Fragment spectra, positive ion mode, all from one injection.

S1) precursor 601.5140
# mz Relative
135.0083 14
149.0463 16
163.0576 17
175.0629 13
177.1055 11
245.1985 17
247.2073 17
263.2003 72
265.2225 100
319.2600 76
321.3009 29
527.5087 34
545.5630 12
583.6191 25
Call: Best ion formula, uncertain: C39H69O4+. A better scan would help confirm this. RT 3976 s.

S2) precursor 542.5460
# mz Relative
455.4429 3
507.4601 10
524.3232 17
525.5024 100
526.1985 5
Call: Best ion formula, uncertain: C34H72NO3+. A better scan would help confirm this. Some main peaks are unassigned, so the spectrum may be mixed. RT 3954 s.

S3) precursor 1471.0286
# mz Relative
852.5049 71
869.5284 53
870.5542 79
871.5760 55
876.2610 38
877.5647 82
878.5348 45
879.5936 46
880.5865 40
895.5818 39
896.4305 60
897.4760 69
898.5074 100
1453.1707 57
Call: Best ion formula, uncertain: C81H150NO17P2+. A better scan would help confirm this. Some main peaks are unassigned, so the spectrum may be mixed. RT 3959 s.

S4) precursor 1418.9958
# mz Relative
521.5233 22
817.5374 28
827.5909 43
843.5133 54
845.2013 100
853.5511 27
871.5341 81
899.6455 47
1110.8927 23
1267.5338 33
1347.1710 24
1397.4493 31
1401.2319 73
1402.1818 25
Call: Best ion formula, uncertain: C77H146NO17P2+. Some main peaks are unassigned, so the spectrum may be mixed. RT 3944 s.

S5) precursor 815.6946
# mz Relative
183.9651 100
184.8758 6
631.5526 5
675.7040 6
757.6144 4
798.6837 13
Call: Best ion formula, uncertain: C47H96N2O6P+. RT 3983 s.

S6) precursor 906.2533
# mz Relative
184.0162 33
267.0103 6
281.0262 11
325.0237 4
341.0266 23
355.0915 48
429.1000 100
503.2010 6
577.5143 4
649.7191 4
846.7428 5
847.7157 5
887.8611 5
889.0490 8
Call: Likely siloxane background ion. A better scan would help confirm this. RT 3993 s.

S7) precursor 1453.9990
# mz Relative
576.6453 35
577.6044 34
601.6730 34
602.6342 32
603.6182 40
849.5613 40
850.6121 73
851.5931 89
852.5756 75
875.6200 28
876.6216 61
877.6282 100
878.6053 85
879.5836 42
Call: Best ion formula, uncertain: C81H147O17P2+. This ion alone may not settle the call. Some main peaks are unassigned, so the spectrum may be mixed. RT 3965 s.

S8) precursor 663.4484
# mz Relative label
95.0849 3
163.1476 7 C12H19+
383.1391 13 C22H24O4P+
439.2014 56 C26H32O4P+
495.2637 100 C30H40O4P+
551.3257 13 C34H48O4P+
Call: [M+H]+ of C42H63O4P; probably Tris(2,4-di-tert-butylphenyl)phosphate, CC(C)(C)c1ccc(OP(=O)(Oc2ccc(C(C)(C)C)cc2C(C)(C)C)Oc2ccc(C(C)(C)C)cc2C(C)(C)C)c(C(C)(C)C)c1 or a near isomer. Likely class: Organic phosphoric acids and derivatives. RT 4000 s.
Structure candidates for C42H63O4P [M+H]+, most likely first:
Tris(2,4-di-tert-butylphenyl)phosphate, CC(C)(C)c1ccc(OP(=O)(Oc2ccc(C(C)(C)C)cc2C(C)(C)C)Oc2ccc(C(C)(C)C)cc2C(C)(C)C)c(C(C)(C)C)c1: 0.43
tris(3,5-ditert-butylphenyl) phosphate, CC(C)(C)c1cc(OP(=O)(Oc2cc(C(C)(C)C)cc(C(C)(C)C)c2)Oc2cc(C(C)(C)C)cc(C(C)(C)C)c2)cc(C(C)(C)C)c1: 0.03
not listed: 0.54

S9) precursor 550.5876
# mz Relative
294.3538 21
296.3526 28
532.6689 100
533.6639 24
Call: Composition C37H76NO+; not identified further. A better scan would help confirm this. RT 3994 s.

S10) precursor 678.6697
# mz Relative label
95.0851 16 C7H11+
97.1007 9 C7H13+
109.1008 11 C8H13+
266.2837 9 C18H36N+
282.3151 10 C19H40N+
284.2941 14 C18H38NO+
294.3149 66 C20H40N+
295.3184 11
296.3304 17 C20H42N+
312.3254 100 C20H42NO+
313.3289 16
642.6531 16 C44H84NO+
660.6639 80 C44H86NO2+
661.6672 34
Call: Tentatively the lipid Cer 44:1;O2 (C44H87NO3, [M+H]+). RT 3963 s.

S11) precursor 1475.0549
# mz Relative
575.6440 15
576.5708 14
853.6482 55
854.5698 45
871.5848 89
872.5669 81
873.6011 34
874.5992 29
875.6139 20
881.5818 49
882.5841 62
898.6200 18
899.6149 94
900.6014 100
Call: Best ion formula, uncertain: C81H152NO17P2+. The selected precursor is its M+2 isotope peak. RT 4005 s.

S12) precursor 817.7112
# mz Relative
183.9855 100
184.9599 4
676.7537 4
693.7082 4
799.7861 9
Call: Best ion formula, uncertain: C47H98N2O6P+. This ion alone may not settle the call. Some main peaks are unassigned, so the spectrum may be mixed. RT 3942 s.

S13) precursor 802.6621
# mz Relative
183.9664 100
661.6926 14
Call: Best ion formula, uncertain: C46H93NO7P+. A better scan would help confirm this. Some main peaks are unassigned, so the spectrum may be mixed. RT 3948 s.

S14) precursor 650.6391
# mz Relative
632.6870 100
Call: Best ion formula, uncertain: C42H84NO3+. A better scan would help confirm this. Some main peaks are unassigned, so the spectrum may be mixed. RT 3943 s.

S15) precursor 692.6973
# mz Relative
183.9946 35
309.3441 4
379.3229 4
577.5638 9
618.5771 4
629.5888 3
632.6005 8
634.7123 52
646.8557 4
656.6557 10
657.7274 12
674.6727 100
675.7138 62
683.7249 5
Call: Likely inorganic or metal-containing ion. RT 3940 s.

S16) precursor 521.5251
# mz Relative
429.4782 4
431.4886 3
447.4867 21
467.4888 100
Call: Likely inorganic or metal-containing ion. A better scan would help confirm this. RT 4005 s.

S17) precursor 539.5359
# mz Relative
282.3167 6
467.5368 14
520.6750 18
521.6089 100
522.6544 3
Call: Likely inorganic or metal-containing ion. RT 4006 s.

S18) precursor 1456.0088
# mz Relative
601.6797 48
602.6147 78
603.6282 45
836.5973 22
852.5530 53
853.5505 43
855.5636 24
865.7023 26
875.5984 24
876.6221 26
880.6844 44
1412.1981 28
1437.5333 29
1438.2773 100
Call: Best ion formula, uncertain: C81H149O17P2+. This ion alone may not settle the call. Some main peaks are unassigned, so the spectrum may be mixed. RT 3975 s.

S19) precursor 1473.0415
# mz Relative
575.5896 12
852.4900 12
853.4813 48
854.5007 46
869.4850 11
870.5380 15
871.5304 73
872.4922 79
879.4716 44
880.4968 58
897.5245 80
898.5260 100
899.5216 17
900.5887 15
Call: Best ion formula, uncertain: C81H152NO17P2+. A better scan would help confirm this. Some main peaks are unassigned, so the spectrum may be mixed. RT 3962 s.

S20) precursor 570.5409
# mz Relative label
95.0864 3
103.0747 13 C5H11O2+
109.1005 7 C8H13+
111.1173 3
133.0857 5
137.1326 4
157.1217 100 C9H17O2+
171.1366 5 C10H19O2+
248.2003 14 C16H26NO+
365.8011 4
397.4016 19 C26H53O2+
431.1962 3
437.4388 4
451.4484 85 C30H59O2+
Call: C35H72NO4+; most likely C35H68O4 as [M+NH4]+. No structure assigned. RT 3977 s.

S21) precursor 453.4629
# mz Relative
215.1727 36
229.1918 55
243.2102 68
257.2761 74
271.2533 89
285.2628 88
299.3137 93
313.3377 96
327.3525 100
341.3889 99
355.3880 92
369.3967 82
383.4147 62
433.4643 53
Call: Best ion formula, uncertain: C30H61O2+. Some main peaks are unassigned, so the spectrum may be mixed. RT 3954 s.

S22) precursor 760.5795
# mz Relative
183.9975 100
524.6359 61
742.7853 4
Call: Best ion formula, uncertain: C42H83NO8P+. A better scan would help confirm this. Some main peaks are unassigned, so the spectrum may be mixed. RT 3987 s.

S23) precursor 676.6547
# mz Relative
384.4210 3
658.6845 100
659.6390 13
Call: Likely inorganic or metal-containing ion. RT 3939 s.

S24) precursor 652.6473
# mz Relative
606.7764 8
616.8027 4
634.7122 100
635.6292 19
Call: Likely inorganic or metal-containing ion. RT 3945 s.

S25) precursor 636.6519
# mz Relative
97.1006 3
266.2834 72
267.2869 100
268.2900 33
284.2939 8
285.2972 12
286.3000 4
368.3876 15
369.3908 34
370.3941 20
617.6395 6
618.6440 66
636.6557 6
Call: Best ion formula, uncertain: C42H84NO2+. The selected precursor is its M+2 isotope peak. RT 3957 s.

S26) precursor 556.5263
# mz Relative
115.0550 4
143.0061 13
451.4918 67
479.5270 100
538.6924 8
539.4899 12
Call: Best ion formula, uncertain: C34H70NO4+. A better scan would help confirm this. RT 3936 s.

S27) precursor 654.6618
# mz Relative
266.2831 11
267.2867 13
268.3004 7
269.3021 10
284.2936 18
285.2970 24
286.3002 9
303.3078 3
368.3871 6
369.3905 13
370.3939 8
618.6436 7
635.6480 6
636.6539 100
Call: Best ion formula, uncertain: C42H86NO3+. The selected precursor is its M+2 isotope peak. RT 3972 s.

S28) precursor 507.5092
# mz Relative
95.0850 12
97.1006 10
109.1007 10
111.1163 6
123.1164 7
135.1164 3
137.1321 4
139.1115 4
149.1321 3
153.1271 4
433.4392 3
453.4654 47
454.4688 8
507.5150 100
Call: Candidate ion formulas, none certain: C34H67O2+ (94% of fragment height). Assuming C34H67O2+: assigned ions: 453.4654 C30H61O2+, 433.4392 C30H57O+, 153.1271 C10H17O+, 149.1321 C11H17+, 139.1115 C9H15O+, 137.1321 C10H17+, 135.1164 C10H15+, 123.1164 C9H15+, 111.1163 C8H15+, 109.1007 C8H13+, 97.1006 C7H13+, 95.0850 C7H11+. RT 3953 s.

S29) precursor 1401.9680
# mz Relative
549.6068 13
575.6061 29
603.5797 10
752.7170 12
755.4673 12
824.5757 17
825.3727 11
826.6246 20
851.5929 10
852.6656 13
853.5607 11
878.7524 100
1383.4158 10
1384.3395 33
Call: Best ion formula, uncertain: C77H143O17P2+. This ion alone may not settle the call. Some main peaks are unassigned, so the spectrum may be mixed. RT 3946 s.

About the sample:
Organism: Homo sapiens
Mass spectrometer: LTQ Orbitrap Velos
Preparation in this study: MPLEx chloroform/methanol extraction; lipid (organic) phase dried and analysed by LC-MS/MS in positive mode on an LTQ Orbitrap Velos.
Treatment: icMERS-CoV infection
Method: lipidomics, positive mode
Material: Calu-3 2B4 cells
Time: 24 hours
Project: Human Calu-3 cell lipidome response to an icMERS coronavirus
